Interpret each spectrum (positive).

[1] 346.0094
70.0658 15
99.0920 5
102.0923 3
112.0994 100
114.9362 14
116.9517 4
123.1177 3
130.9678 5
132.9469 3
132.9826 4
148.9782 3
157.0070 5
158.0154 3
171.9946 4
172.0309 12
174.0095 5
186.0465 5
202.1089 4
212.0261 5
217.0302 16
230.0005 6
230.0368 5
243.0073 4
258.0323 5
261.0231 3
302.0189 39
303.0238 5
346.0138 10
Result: Likely iron adduct ion: FeC10H14N2O8+. A better scan would help confirm this. Confidence 0.70. tR 2.4 min.

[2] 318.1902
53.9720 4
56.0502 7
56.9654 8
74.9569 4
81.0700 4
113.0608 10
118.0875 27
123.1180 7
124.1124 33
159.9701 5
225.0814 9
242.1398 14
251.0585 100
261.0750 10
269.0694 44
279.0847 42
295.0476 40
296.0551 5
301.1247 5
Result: Best ion formula, uncertain: C15H28NO6+. A better scan would help confirm this. Some main peaks are unassigned, so the spectrum may be mixed. tR 2.4 min.

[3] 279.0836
57.0706 2 C4H9+
84.9603 1
91.0548 2
92.0501 2
95.0863 2
98.0608 1
108.0454 6
116.0719 6
116.9675 1
120.0823 1
124.0869 13
149.0230 13 C8H5O3+
156.0111 16
178.0319 1
204.0438 30
205.0490 4
213.9257 7
214.9261 5
215.9236 2
217.0849 1
232.9377 1
234.1153 2
234.9576 1
239.0934 5
257.9709 2
261.0727 52 C12H14NaO5+
262.0804 6 C12H15NaO5+•
279.0840 100 C12H16NaO6+ (precursor)
Result: Best ion formula, uncertain: C12H16NaO6+. Confidence 0.77. tR 2.4 min.

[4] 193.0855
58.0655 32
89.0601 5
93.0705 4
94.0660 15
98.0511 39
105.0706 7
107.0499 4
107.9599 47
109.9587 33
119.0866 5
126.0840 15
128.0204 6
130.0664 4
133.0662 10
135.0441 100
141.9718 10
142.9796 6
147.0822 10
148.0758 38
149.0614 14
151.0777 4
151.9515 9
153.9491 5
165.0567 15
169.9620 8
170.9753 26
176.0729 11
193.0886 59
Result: Small ions: 105.0706 C8H9+, 58.0655 C3H8N+. tR 2.4 min.

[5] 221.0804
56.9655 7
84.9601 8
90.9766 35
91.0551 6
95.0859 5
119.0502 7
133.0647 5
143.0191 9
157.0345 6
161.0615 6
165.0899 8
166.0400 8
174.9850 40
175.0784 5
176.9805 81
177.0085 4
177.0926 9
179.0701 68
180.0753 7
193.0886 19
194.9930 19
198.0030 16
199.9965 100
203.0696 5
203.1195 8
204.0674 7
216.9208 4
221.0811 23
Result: The ion is C12H13O4+. Another ion of the same compound would help confirm this. Some main peaks are unassigned, so the spectrum may be mixed. tR 2.4 min.

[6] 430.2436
81.0700 7 C6H9+
84.0808 7 C5H10N+ tetrahydropyridinium (piperidine type)
99.0439 5 C5H7O2+
102.0913 7 C5H12NO+
115.0389 13 C5H7O3+ (*C(=O)CCC(=O)OC)
123.1168 26 C9H15+
124.1202 3
159.0650 26 C7H11O4+ (*CCOC(=O)CCC(=O)OC)
176.0917 4 C7H14NO4+
216.1229 100 C10H18NO4+
217.1263 13
242.1380 4
430.2433 25 C21H36NO8+ (precursor)
Result: [M+H]+ of C21H35NO8, probably COC(=O)CCC(=O)OCCN1C(C)(C)CC(OC(=O)CCC(=O)OC)CC1(C)C. Confidence 0.78. tR 2.4 min.
Ranked candidates for C21H35NO8 [M+H]+: COC(=O)CCC(=O)OCCN1C(C)(C)CC(OC(=O)CCC(=O)OC)CC1(C)C 0.78; none of these 0.22

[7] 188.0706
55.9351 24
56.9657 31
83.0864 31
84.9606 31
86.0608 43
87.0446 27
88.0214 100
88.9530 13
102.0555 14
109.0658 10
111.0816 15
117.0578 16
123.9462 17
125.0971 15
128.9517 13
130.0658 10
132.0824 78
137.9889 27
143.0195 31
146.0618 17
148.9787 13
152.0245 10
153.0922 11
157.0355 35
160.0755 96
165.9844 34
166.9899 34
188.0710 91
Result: Best ion formula, uncertain: C11H10NO2+. Some main peaks are unassigned, so the spectrum may be mixed. tR 2.4 min.

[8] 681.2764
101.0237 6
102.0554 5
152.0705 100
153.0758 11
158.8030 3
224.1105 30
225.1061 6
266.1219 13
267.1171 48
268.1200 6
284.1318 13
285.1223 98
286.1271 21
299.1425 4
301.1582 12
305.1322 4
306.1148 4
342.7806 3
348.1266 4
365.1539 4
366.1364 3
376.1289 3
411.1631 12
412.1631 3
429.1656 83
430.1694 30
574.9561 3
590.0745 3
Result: Small ions: 102.0554 C4H8NO2+, 101.0237 C4H5O3+. tR 2.4 min.

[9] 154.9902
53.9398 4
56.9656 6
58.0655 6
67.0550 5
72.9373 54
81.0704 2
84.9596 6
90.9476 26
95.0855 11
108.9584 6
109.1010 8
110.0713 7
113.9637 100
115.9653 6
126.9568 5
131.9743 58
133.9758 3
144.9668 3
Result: Reads as inorganic or metal-containing ion. Confidence 0.80. tR 2.5 min.

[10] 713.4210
55.9113 3
70.0660 5 C4H8N+
81.0707 8 C6H9+
84.0808 31 C5H10N+
115.0396 6 C5H7O3+
123.1182 37
159.0672 28 C10H9NO+•
162.8338 4
166.1607 4
199.7993 4
216.1227 100 C10H18NO4+
217.1288 7
242.1400 6 C12H20NO4+
245.8408 4
298.1999 31 C16H28NO4+
456.9619 4
529.0117 5
Result: Best ion formula, uncertain: C36H61N2O12+. Confidence 0.67. tR 2.5 min.

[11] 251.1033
59.0495 26 C3H7O+
60.0448 16 C2H6NO+
88.0399 8 C3H6NO2+
94.0651 30 C6H8N+
102.0549 100 C4H8NO2+
104.1077 2
109.1023 3
113.0232 21 C5H5O3+
117.0924 4
118.1566 2
120.0458 3
130.0500 38 C5H8NO3+
131.0555 2
133.1033 2
136.0101 3
136.0774 14
146.0619 30
147.0643 3
158.0468 10
163.0752 2
174.0549 33 C10H8NO2+
175.0597 3
204.9400 3
206.0842 14
211.9293 4
227.9586 9
228.9168 3
229.0784 3
Result: [M+H]+ of C12H14N2O4; a weak lead is methyl 4-(2-aminophenyl)-2-formamido-4-oxobutanoate, COC(=O)C(CC(=O)c1ccccc1N)NC=O or something close to it. Confidence 0.51. tR 2.5 min.
Ranked candidates for C12H14N2O4 [M+H]+: methyl 4-(2-aminophenyl)-2-formamido-4-oxobutanoate, COC(=O)C(CC(=O)c1ccccc1N)NC=O 0.34; none of these 0.66

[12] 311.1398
107.0490 67 C7H7O+
108.0463 2
108.0535 9
123.0428 2
146.0619 19
188.0706 100 C11H10NO2+
189.0737 11
288.9309 3
294.1120 15 C18H16NO3+
295.1177 3
Result: Ion C18H19N2O3+, likely [M+H]+ of C18H18N2O3; structure open. Confidence 0.99. tR 2.5 min.
Ranked candidates for C18H18N2O3 [M+H]+: O=C(O)C(Cc1c[nH]c2ccccc12)NCc1ccc(O)cc1 0.14; none of these 0.86

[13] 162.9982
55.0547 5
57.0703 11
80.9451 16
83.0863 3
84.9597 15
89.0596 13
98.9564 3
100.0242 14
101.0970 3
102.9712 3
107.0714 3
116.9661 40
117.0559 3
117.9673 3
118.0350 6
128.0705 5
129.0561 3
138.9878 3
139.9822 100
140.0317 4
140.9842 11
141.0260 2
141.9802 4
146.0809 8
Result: Reads as inorganic or metal-containing ion. Confidence 0.80. tR 2.5 min.

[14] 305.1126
67.9312 3
76.0058 4
76.0402 3
81.0703 7 C6H9+
100.0398 4 C4H6NO2+
123.1179 7
132.0142 3
137.0608 4 C8H9O2+
178.0884 5
188.0725 4
198.1517 5
200.1281 72
202.0919 5
202.1104 24 C12H14N2O+•
206.0828 14 C14H10N2+•
208.7782 4
213.1041 6
222.9025 5
225.1052 4
241.0965 100 C14H13N2O2+
242.1038 21
263.9064 6
272.1342 5
287.1024 72 C15H15N2O4+
288.1107 16 C15H16N2O4+•
305.1162 17 C15H17N2O5+ (precursor)
Result: Ion C15H17N2O5+, likely [M+H]+ of C15H16N2O5; structure open. A better scan would help confirm this. Confidence 0.76. tR 2.5 min.

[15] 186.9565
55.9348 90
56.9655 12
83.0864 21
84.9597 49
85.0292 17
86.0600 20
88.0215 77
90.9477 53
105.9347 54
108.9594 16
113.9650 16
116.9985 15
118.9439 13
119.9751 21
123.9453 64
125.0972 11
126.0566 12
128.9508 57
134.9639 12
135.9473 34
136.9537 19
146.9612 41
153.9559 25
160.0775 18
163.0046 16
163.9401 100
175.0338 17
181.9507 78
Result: Reads as inorganic or metal-containing ion. Confidence 0.80. tR 2.6 min.

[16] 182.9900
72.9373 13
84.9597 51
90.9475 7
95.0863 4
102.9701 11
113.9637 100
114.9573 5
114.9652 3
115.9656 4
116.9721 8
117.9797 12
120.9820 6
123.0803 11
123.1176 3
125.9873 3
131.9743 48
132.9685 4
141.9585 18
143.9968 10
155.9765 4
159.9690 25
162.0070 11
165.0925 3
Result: Reads as inorganic or metal-containing ion. Confidence 0.80. tR 2.6 min.

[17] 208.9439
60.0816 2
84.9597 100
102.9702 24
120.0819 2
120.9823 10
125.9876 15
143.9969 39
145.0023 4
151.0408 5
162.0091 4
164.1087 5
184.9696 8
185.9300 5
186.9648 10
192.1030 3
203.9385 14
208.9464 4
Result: Reads as inorganic or metal-containing ion. Confidence 0.80. tR 2.6 min.

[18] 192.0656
58.0659 5
94.0650 30 C6H8N+
99.0077 14 C4H3O3+
104.0494 11 C7H6N+
105.9641 5
107.9599 22
108.9621 2
116.9669 3
128.0209 6
132.0461 11
133.0664 8
135.0441 10 C8H7O2+
136.0776 4
139.9837 4
146.0601 100 C9H8NO+
147.0638 12
148.0773 2
150.0549 27 C8H8NO2+
151.9514 6
164.0727 5
167.9782 6
168.9797 4
169.9619 5
169.9760 4
170.9754 4
174.0548 42 C10H8NO2+
175.0610 6
192.0656 13 C10H10NO3+ (precursor)
Result: Ion C10H10NO3+, likely [M+H]+ of C10H9NO3; structure open. Confidence 0.84. tR 2.6 min.

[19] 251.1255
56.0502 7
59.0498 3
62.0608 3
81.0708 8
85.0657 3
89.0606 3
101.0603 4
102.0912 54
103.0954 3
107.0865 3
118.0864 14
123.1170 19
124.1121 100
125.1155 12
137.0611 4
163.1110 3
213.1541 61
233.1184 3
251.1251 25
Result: Small ions: 123.1170 C9H15+, 118.0864 C5H12NO2+, 81.0708 C6H9+, 56.0502 C3H6N+. tR 2.6 min.

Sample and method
Species: Homo sapiens
Acquired on: Q Exactive
Preparation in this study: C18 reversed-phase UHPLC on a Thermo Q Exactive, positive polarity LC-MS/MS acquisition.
Method: C18 RP-UHPLC, positive mode, Q Exactive
Material: blood plasma
Project: ONR HumanStudy
Keywords: Sleep
MassIVE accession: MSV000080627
